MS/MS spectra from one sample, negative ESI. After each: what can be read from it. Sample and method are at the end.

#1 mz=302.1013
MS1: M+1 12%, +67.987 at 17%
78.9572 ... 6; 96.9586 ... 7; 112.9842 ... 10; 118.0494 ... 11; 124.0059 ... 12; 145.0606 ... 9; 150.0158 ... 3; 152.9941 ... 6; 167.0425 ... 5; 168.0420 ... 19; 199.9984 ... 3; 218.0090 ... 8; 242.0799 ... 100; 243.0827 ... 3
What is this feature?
Precursor loses C2H4O2 to 242.0799. Assigned ions: 168.0420 C4H11NO4P-, 118.0494 C4H8NO3-, 78.9572 O3P-. Composition C9H21NO8P-; not identified further. Elutes at 89 s. Energy setting: 30.

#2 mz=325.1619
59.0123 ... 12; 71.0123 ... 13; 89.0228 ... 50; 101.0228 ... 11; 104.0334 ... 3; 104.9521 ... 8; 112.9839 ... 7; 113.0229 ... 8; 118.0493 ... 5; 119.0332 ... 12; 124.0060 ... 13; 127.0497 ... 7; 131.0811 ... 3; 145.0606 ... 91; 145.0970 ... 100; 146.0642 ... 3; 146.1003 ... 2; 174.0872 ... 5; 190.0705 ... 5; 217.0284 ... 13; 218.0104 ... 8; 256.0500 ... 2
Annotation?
Precursor loses C6H12O6 to 145.0970. By mass alone: 113.0229 C5H5O3-, 89.0228 C3H5O3-, 71.0123 C3H3O2-, 59.0123 C2H3O2-. Often a marker: 89.0228 (lactate); isomers are possible. No confident formula. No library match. The spectrum may be mixed. Elutes at 89 s. Energy setting: 30.

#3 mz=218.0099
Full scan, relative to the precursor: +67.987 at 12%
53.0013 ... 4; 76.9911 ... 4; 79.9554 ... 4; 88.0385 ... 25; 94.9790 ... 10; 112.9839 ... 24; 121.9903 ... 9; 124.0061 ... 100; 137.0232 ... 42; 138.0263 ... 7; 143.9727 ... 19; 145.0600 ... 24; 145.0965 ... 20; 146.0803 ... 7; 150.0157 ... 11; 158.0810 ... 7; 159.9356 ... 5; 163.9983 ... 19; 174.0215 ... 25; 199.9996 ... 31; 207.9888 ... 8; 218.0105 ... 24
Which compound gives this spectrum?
Precursor loses H2O to 199.9996. By mass alone: 88.0385 C3H6NO2-. No confident formula. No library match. Elutes at 90 s. Energy setting: 30.

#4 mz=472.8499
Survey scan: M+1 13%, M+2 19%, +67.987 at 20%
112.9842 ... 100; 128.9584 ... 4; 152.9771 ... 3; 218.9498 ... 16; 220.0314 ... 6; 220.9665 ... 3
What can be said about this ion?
Reads as inorganic or metal-containing ion. Elutes at 94 s. Energy setting: 30.

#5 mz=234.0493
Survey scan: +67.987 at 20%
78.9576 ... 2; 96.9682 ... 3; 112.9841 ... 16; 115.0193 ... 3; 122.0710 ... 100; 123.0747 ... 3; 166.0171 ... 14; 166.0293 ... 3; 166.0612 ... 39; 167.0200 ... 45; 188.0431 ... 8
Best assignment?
Candidate ion formulas, none certain: C10H8N3O4-, score 0.38. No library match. Elutes at 95 s. Energy setting: 30.

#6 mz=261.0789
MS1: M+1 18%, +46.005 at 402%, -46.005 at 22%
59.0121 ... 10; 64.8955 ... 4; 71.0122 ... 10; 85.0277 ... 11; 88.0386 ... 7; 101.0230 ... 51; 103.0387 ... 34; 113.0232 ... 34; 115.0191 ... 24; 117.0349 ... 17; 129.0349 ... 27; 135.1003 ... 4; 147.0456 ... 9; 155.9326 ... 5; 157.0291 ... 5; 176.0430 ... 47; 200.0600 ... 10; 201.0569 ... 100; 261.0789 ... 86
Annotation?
Precursor loses C2H4O2 to 201.0569. By mass alone: 113.0232 C5H5O3-, 103.0387 C4H7O3-, 71.0122 C3H3O2-, 59.0121 C2H3O2-. Often a marker: 113.0232 (hexuronic acid or hexose fragment); isomers are possible. No confident formula. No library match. Elutes at 96 s. Energy setting: 30.

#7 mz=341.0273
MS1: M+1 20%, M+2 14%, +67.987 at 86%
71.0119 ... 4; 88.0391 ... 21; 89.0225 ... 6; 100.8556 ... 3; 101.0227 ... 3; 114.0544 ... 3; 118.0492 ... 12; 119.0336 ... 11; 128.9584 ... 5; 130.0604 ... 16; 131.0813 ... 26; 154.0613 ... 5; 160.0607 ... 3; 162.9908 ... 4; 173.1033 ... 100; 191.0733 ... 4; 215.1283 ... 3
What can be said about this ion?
By mass alone: 118.0492 C4H8NO3-, 89.0225 C3H5O3-, 88.0391 C3H6NO2-. No confident formula. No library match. Elutes at 96 s. Energy setting: 30.

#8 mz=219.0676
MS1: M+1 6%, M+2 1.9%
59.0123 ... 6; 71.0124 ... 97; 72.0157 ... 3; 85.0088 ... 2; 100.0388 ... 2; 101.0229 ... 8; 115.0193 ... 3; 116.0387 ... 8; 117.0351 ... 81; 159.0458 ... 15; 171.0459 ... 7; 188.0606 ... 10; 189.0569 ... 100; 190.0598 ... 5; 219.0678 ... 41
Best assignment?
Precursor loses CH2O to 189.0569, C2H4O2 to 159.0458. By mass alone: 71.0124 C3H3O2-, 59.0123 C2H3O2-. No confident formula. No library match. Elutes at 96 s. Energy setting: 30.

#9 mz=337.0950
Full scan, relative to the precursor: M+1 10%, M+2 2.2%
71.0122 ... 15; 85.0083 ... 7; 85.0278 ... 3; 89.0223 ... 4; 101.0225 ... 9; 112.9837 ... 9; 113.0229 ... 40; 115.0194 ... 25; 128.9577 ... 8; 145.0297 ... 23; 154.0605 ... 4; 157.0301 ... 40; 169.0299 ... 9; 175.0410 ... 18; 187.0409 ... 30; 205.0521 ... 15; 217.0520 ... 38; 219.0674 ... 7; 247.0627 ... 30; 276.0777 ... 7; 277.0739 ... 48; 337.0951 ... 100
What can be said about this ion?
Precursor loses C2H4O2 to 277.0739, C5H8O4 to 205.0521, C6H10O5 to 175.0410, C6H12O6 to 157.0301. By mass alone: 113.0229 C5H5O3-, 89.0223 C3H5O3-, 71.0122 C3H3O2-. Often a marker: 113.0229 (hexuronic acid or hexose fragment); isomers are possible. No confident formula. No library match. Elutes at 96 s. Energy setting: 30.

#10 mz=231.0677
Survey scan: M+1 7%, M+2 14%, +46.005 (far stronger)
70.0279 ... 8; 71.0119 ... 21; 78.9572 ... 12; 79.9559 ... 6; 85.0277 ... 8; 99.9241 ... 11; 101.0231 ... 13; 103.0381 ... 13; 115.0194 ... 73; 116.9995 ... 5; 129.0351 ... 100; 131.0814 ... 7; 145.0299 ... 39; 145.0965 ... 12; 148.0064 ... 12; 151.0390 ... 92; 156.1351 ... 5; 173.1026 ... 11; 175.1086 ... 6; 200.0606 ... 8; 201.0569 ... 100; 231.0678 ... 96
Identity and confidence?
Precursor loses CH2O to 201.0569. By mass alone: 103.0381 C4H7O3-, 101.0231 C4H5O3-, 71.0119 C3H3O2-. No confident formula. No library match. Elutes at 98 s. Energy setting: 30.

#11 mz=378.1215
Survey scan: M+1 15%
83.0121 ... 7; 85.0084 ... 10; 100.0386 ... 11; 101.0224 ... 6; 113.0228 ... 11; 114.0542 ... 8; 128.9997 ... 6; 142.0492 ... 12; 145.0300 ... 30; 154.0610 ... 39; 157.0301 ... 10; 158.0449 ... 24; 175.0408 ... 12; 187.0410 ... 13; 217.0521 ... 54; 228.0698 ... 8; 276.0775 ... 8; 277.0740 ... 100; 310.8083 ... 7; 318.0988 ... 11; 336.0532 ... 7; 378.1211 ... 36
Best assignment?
Precursor loses C2H4O2 to 318.0988, C8H13NO5 to 175.0408. By mass alone: 142.0492 C6H8NO3-. No confident formula. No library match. Elutes at 98 s. Energy setting: 30.

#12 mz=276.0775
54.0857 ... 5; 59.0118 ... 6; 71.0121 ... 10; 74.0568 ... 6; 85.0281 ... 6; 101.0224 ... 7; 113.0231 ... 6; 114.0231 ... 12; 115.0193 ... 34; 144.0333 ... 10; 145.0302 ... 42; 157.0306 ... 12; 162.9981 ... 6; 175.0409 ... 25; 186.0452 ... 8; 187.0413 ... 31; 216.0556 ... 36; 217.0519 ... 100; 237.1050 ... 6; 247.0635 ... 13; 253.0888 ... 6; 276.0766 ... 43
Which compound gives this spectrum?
Precursor loses C2H4O2 to 216.0556, C6H10O5 to 114.0231. By mass alone: 71.0121 C3H3O2-. No confident formula. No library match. Elutes at 99 s. Energy setting: 30.

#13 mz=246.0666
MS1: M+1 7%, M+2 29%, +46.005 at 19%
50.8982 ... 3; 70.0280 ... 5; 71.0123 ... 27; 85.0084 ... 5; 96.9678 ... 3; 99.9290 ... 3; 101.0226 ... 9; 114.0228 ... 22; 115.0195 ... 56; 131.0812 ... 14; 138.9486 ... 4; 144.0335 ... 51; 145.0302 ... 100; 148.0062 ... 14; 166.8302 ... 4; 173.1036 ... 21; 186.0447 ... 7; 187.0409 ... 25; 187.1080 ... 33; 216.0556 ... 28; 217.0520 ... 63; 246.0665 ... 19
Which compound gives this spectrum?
Precursor loses CH2O to 216.0556. No confident formula. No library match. Elutes at 99 s. Energy setting: 30.

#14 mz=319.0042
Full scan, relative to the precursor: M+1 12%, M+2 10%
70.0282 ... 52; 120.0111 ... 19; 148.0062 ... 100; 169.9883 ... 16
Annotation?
Candidate ion formulas, none certain: C10H11N2O6S2-, score 0.59. If right, neutral C10H12N2O6S2, [M-H]-. Assuming C10H11N2O6S2-: assigned ions: 148.0062 C4H6NO3S-, 70.0282 C3H4NO-. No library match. Elutes at 99 s. Energy setting: 30.

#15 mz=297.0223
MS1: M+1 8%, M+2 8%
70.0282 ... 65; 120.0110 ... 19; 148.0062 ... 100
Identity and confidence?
Possibly a dimer of the ion at 148.0062. By mass alone: 70.0282 C3H4NO-. Candidate ion formulas, none certain: C16H7ClFN2O-, score 0.16; C8H13N2O6S2-, score 0.15. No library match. Elutes at 99 s. Energy setting: 30.

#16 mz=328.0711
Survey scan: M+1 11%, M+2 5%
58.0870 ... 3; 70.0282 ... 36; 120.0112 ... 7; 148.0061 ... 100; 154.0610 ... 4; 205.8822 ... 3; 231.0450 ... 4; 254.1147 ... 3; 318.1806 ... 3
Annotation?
Precursor loses C6H12O6 to 148.0061. By mass alone: 70.0282 C3H4NO-. No confident formula. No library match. Elutes at 100 s. Energy setting: 30.

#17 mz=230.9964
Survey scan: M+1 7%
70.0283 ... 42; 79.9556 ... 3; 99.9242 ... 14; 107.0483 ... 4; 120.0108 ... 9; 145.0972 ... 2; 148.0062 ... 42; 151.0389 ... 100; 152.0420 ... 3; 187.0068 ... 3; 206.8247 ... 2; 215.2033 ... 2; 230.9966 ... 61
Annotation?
Precursor loses SO3 to 151.0389. C8H7O6S-; most likely C8H8O6S as [M-H]-. No structure assigned. A better scan would help confirm this. Elutes at 100 s. Energy setting: 30.

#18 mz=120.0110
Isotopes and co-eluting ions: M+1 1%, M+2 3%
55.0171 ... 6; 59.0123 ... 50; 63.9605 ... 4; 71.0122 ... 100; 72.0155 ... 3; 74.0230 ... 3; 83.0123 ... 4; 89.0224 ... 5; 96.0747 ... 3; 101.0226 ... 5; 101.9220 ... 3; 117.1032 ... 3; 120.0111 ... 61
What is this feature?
Candidate ion formulas, none certain: C3H6NO2S-, score 0.86. If right, neutral C3H7NO2S, [M-H]-. Assuming C3H6NO2S-: fragments: 71.0122 C3H3O2-, 59.0123 C2H3O2-, 55.0171 C3H3O-. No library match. Elutes at 100 s. Energy setting: 30.

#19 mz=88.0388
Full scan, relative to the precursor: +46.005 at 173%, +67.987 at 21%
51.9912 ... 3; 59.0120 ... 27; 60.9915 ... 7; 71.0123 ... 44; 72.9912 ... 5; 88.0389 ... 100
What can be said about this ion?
Precursor loses NH3 to 71.0123. By mass alone: 71.0123 C3H3O2-, 59.0120 C2H3O2-. No confident formula. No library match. Elutes at 101 s. Energy setting: 30.

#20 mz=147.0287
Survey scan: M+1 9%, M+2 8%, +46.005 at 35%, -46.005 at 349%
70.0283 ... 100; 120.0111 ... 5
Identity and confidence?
Best ion formula, uncertain: C5H7O5-. This ion alone may not settle the call. Elutes at 101 s. Energy setting: 30.

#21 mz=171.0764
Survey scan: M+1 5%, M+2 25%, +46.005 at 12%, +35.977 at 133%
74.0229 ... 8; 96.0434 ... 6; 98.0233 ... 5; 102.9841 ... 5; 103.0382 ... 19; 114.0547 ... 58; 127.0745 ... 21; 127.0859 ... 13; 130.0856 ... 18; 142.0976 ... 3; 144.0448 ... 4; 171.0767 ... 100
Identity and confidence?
Precursor loses CO2 to 127.0859, C2H5NO2 to 96.0434. [M-H]- of C7H12N2O3; a weak lead is Glycyl-L-proline, NCC(=O)N1CCCC1C(=O)O or something close to it. Likely class: Carboxylic acids and derivatives. Elutes at 102 s. Energy setting: 30.
Candidates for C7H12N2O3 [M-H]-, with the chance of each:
0.52 Glycyl-L-proline, NCC(=O)N1CCCC1C(=O)O
0.48 something else

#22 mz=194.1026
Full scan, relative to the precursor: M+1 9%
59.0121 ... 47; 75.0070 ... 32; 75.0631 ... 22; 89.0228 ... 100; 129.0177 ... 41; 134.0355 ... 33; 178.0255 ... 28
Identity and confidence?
Best ion formula, uncertain: C7H16NO5-. A better scan would help confirm this. Elutes at 102 s. Energy setting: 30.
Candidates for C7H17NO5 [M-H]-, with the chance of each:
0.28 meglumine, CNCC(O)C(O)C(O)C(O)CO
0.72 something else

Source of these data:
Organism or sample type: Mus musculus
Mass spectrometer: Thermo Q Exactive Orbitrap
Run details: material: kidney; time: day 21 after surgery; strain: C57BL/6; treatment: unilateral ischemia-reperfusion (UIR); method: negative mode; fg-4592(10 mg/kg): 10
Title: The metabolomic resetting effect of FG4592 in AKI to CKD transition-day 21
